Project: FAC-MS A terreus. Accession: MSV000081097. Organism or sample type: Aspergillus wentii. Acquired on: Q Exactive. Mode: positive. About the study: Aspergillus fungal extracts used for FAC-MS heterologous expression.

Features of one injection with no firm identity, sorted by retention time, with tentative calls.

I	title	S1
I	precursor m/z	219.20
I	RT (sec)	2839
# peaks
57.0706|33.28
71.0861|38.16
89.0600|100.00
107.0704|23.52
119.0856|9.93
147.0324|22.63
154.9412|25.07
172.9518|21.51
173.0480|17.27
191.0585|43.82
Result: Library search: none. No formula scored well.

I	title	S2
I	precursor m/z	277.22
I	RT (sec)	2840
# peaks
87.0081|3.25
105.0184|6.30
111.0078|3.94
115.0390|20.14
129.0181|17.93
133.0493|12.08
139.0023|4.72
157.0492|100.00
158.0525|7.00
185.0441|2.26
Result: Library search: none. No formula scored well.

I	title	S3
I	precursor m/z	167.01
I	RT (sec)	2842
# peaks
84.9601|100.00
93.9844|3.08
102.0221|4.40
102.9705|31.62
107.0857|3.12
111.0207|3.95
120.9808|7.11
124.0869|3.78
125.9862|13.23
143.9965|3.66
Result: Probably not a sample metabolite as such: calcium adduct ion, CaC3H8N2O2Na+. Confidence 0.86.

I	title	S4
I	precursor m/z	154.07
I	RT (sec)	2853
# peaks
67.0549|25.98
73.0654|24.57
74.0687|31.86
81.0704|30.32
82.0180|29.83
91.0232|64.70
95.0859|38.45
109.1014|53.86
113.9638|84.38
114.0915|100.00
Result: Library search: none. No formula scored well. By mass alone: 95.0859 C7H11+.

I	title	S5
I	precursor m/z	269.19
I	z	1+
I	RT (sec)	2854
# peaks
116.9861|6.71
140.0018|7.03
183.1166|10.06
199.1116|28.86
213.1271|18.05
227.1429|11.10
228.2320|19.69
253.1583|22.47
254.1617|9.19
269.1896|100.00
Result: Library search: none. No formula scored well.

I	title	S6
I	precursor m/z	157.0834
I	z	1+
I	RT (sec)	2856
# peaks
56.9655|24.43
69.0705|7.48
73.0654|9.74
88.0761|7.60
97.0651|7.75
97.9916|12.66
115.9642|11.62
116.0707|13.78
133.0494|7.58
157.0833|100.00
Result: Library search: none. No formula scored well. By mass alone: 116.0707 C5H10NO2+.

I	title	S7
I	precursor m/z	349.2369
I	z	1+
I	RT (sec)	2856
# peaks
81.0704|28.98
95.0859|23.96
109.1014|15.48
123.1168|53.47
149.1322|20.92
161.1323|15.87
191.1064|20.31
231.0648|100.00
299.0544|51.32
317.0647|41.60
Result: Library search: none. No formula scored well. By mass alone: 161.1323 C12H17+, 149.1322 C11H17+, 123.1168 C9H15+, 109.1014 C8H13+, 95.0859 C7H11+.

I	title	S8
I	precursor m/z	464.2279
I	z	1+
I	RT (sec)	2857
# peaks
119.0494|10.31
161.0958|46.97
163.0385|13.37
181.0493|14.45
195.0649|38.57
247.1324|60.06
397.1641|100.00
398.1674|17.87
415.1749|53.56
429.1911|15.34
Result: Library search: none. No formula scored well.

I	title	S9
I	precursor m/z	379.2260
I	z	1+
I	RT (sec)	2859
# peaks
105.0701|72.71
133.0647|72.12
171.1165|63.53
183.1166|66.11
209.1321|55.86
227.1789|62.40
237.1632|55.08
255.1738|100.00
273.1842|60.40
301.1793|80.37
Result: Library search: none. No formula scored well. By mass alone: 171.1165 C13H15+, 105.0701 C8H9+.

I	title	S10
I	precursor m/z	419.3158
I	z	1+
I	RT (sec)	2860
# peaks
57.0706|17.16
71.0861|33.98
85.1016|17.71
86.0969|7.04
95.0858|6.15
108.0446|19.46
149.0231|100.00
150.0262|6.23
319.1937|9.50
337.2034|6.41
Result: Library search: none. No formula scored well. By mass alone: 108.0446 C6H6NO+, 95.0858 C7H11+.

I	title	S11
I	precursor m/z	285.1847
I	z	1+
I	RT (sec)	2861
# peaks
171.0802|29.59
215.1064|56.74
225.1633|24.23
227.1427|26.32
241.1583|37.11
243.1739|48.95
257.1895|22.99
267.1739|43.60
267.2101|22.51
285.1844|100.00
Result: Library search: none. No formula scored well.

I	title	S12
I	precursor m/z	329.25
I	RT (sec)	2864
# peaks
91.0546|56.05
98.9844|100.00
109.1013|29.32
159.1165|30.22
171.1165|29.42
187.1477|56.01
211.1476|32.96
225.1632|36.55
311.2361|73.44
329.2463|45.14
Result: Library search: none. No formula scored well. By mass alone: 109.1013 C8H13+, 91.0546 C7H7+. Possible markers: 91.0546 (benzyl or tropylium).

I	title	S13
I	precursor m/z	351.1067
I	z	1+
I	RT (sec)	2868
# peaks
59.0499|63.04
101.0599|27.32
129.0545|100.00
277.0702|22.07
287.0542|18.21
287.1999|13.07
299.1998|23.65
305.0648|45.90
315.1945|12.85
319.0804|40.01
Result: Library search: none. No formula scored well. By mass alone: 129.0545 C6H9O3+, 101.0599 C5H9O2+.

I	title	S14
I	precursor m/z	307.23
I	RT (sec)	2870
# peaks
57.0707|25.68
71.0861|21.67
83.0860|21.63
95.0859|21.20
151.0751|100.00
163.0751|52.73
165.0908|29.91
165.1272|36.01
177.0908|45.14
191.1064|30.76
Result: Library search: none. No formula scored well. By mass alone: 95.0859 C7H11+.

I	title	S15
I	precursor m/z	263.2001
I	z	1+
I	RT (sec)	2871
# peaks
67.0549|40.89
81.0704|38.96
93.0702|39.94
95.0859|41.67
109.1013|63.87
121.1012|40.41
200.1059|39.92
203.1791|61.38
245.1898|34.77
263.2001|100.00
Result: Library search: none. No formula scored well. By mass alone: 109.1013 C8H13+, 95.0859 C7H11+, 93.0702 C7H9+.

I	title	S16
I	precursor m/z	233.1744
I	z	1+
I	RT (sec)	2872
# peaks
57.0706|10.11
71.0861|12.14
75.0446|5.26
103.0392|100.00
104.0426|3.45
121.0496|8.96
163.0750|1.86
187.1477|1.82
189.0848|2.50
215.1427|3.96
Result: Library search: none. No formula scored well. By mass alone: 121.0496 C4H9O4+, 103.0392 C4H7O3+.

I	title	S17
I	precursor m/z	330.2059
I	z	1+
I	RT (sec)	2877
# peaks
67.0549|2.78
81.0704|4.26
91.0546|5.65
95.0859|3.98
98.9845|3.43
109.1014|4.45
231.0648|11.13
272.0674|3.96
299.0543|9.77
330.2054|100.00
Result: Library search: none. No formula scored well. By mass alone: 109.1014 C8H13+, 95.0859 C7H11+, 91.0546 C7H7+. Possible markers: 91.0546 (benzyl or tropylium).

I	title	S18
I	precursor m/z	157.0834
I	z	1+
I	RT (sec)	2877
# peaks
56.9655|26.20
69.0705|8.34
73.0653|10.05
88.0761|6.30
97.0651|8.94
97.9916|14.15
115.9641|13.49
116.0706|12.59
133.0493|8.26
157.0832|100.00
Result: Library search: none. No formula scored well. By mass alone: 116.0706 C5H10NO2+, 88.0761 C4H10NO+.

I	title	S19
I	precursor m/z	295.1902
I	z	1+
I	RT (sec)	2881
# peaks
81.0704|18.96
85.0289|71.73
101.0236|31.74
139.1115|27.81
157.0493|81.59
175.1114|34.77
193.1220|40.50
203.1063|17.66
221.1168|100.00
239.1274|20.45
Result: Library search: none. No formula scored well. By mass alone: 157.0493 C7H9O4+, 139.1115 C9H15O+, 101.0236 C4H5O3+.

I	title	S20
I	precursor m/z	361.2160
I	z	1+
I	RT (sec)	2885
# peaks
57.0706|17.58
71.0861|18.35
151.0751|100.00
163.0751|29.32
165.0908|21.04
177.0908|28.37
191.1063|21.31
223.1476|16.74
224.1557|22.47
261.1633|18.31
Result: Probably not a sample metabolite as such: calcium adduct ion, CaC16H35NO5+. Confidence 0.53.

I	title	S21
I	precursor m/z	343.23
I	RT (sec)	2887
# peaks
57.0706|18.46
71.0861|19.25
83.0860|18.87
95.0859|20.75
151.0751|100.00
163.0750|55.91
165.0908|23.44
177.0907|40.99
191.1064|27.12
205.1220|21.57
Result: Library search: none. No formula scored well. By mass alone: 95.0859 C7H11+.

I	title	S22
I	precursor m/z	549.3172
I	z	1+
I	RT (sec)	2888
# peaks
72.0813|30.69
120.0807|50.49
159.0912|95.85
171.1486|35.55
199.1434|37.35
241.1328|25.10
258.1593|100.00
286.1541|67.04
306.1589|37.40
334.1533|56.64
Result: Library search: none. No formula scored well. By mass alone: 171.1486 C9H19N2O+, 159.0912 C10H11N2+, 120.0807 C8H10N+. Possible markers: 159.0912 (tryptophan immonium), 120.0807 (phenylalanine immonium).

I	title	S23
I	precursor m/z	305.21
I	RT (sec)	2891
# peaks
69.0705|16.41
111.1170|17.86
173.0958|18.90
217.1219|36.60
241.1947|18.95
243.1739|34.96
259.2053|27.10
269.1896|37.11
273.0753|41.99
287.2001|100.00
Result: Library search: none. No formula scored well. By mass alone: 111.1170 C8H15+.

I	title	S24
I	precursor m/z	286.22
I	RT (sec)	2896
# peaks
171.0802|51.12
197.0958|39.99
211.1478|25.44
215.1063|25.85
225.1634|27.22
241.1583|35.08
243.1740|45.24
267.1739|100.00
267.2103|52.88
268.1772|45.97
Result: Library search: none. No formula scored well.

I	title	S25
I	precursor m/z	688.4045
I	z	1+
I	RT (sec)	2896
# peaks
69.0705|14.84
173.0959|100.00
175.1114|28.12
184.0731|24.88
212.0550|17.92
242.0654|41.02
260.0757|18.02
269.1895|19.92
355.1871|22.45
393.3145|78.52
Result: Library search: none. No formula scored well.

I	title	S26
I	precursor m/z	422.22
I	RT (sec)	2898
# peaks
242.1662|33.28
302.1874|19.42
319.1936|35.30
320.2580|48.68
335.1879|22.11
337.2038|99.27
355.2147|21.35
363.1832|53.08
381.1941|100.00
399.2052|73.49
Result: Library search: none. No formula scored well.

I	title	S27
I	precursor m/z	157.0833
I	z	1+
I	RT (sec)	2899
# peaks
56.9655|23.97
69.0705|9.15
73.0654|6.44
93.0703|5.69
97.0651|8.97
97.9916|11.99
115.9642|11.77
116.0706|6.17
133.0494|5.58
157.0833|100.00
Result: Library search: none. No formula scored well. By mass alone: 116.0706 C5H10NO2+.

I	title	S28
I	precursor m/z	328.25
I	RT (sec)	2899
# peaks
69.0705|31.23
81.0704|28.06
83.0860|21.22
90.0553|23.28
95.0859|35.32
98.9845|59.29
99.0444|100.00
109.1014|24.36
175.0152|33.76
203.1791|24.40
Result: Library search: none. No formula scored well. By mass alone: 109.1014 C8H13+, 99.0444 C5H7O2+, 95.0859 C7H11+, 90.0553 C3H8NO2+.

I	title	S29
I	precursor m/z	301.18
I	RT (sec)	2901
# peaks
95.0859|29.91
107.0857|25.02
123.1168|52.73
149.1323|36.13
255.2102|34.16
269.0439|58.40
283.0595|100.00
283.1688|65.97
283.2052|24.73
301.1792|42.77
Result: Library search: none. No formula scored well. By mass alone: 149.1323 C11H17+, 123.1168 C9H15+, 107.0857 C8H11+, 95.0859 C7H11+.

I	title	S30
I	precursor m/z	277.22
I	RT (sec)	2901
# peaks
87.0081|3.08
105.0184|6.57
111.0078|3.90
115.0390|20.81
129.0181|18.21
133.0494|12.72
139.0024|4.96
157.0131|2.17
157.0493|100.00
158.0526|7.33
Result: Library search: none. No formula scored well.

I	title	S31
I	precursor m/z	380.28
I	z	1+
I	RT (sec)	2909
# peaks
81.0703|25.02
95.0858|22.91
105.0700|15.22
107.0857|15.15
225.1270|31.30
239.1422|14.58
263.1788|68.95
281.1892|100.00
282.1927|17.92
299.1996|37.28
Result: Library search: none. No formula scored well. By mass alone: 107.0857 C8H11+, 105.0700 C8H9+, 95.0858 C7H11+, 81.0703 C6H9+.

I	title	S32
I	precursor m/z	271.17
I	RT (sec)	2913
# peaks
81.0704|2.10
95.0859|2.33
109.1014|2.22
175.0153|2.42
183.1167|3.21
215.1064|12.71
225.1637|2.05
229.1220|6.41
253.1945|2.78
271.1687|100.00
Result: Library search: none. No formula scored well. By mass alone: 109.1014 C8H13+, 95.0859 C7H11+.

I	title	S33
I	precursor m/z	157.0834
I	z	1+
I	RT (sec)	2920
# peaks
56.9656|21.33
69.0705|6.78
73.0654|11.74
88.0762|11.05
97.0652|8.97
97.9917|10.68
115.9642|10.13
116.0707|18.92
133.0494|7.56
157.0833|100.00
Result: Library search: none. No formula scored well. By mass alone: 116.0707 C5H10NO2+.

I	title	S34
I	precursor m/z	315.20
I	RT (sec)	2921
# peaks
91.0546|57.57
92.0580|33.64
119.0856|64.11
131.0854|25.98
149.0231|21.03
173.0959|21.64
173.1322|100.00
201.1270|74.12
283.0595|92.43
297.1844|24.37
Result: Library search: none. No formula scored well. By mass alone: 91.0546 C7H7+. Possible markers: 91.0546 (benzyl or tropylium).
